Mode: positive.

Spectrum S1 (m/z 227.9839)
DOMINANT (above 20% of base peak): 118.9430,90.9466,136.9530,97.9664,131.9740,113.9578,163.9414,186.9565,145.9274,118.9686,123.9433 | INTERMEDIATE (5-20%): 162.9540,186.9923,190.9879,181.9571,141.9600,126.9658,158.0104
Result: Likely inorganic or metal-containing ion. A better scan would help confirm this. Elutes at 577 s.

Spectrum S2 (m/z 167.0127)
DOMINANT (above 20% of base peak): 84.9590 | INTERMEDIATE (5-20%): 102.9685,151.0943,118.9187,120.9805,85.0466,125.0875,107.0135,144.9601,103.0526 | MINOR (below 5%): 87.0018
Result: Likely inorganic or metal-containing ion. Elutes at 579 s.

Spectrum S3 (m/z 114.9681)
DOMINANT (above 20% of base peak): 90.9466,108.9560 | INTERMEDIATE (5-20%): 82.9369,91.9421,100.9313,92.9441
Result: Likely inorganic or metal-containing ion. A better scan would help confirm this. Elutes at 585 s.

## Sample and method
Organisms in the study include: Mus musculus, Trypanosoma cruzi
Instrument: maXis
Study: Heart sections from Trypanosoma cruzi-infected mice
